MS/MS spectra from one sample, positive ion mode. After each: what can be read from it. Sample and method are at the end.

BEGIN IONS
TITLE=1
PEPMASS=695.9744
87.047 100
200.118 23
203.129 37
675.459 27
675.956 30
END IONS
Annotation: No annotation. RT 581 s.

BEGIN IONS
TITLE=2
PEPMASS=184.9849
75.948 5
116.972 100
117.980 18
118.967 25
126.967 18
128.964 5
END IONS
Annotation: Reads as inorganic or metal-containing ion. RT 692 s.

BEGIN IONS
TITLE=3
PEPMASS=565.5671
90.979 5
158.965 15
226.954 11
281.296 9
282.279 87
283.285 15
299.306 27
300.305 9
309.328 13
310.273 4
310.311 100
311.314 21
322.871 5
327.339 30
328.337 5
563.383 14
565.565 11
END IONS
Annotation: [M+H]+ of C36H72N2O2; probably N-[2-(hexadecanoylamino)ethyl]octadecanamide, CCCCCCCCCCCCCCCCCC(=O)NCCNC(=O)CCCCCCCCCCCCCCC or a near isomer. RT 621 s.
Peaks: m/z 565.565 precursor; m/z 327.339 C20H43N2O+; m/z 310.311 C20H40NO+; m/z 309.328 C20H41N2+; m/z 299.306 C18H39N2O+; m/z 282.279 C18H36NO+; m/z 281.296 C18H37N2+
Possible structures for C36H72N2O2 [M+H]+ (probability): N-[2-(hexadecanoylamino)ethyl]octadecanamide, CCCCCCCCCCCCCCCCCC(=O)NCCNC(=O)CCCCCCCCCCCCCCC 72%; not listed 28%

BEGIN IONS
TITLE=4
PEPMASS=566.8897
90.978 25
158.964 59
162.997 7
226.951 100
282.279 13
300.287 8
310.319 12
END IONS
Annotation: Reads as inorganic or metal-containing ion. RT 662 s.

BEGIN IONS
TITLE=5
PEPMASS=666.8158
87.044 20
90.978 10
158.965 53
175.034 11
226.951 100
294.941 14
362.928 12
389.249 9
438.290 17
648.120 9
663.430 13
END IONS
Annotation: Reads as inorganic or metal-containing ion. RT 687 s.

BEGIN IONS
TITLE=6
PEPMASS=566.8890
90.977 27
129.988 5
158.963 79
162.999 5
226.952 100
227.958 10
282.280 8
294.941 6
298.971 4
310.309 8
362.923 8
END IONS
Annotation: Reads as inorganic or metal-containing ion. RT 694 s.

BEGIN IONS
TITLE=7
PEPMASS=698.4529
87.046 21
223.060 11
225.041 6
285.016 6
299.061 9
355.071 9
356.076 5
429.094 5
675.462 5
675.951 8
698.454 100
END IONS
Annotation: Reads as siloxane background ion. RT 584 s.

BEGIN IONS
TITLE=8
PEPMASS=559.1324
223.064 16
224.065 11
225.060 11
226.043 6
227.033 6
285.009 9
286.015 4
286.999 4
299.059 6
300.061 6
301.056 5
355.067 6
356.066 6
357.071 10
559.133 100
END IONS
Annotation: Reads as siloxane background ion. This scan alone may not settle the call. RT 521 s.

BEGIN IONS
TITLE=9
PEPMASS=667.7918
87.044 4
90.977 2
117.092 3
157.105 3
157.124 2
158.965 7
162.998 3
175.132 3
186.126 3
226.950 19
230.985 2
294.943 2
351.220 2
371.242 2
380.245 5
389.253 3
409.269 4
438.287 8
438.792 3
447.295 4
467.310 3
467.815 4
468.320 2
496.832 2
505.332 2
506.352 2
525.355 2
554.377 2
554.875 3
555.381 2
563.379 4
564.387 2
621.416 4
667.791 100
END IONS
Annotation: Reads as inorganic or metal-containing ion. This scan alone may not settle the call. RT 695 s.

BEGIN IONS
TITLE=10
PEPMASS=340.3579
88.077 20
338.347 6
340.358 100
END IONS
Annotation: Ion formula C22H46NO+; adduct and structure open. This scan alone may not settle the call. RT 582 s.

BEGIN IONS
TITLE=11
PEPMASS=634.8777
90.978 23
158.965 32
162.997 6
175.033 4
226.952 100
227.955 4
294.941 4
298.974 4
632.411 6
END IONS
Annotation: Reads as inorganic or metal-containing ion. RT 684 s.

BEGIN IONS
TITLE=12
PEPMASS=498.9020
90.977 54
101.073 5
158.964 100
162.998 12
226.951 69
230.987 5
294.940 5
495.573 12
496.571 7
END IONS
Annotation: Likely salt cluster ion: C7H3O10F6Na6+. RT 686 s.

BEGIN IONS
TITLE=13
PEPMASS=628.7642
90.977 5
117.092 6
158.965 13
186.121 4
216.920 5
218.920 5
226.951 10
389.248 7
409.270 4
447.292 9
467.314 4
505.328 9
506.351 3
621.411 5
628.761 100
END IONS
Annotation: Reads as inorganic or metal-containing ion. This scan alone may not settle the call. RT 659 s.

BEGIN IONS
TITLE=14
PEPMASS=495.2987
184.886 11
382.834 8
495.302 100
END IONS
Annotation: Ion formula probably C33H39N2O2+. This scan alone may not settle the call. RT 572 s.

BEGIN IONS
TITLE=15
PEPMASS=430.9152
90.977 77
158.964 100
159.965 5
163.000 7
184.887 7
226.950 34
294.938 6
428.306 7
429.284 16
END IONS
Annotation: Likely salt cluster ion: C6H6O12Na7+. RT 695 s.

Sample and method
Sample origin: Mus musculus
Acquired on: maXis
Preparation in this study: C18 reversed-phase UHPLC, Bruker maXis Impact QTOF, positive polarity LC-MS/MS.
Study design: Untargeted LC-MS/MS metabolomics of mouse samples from a study of type I and type II natural killer T cells in non-alcoholic steatohepatitis.
Sample: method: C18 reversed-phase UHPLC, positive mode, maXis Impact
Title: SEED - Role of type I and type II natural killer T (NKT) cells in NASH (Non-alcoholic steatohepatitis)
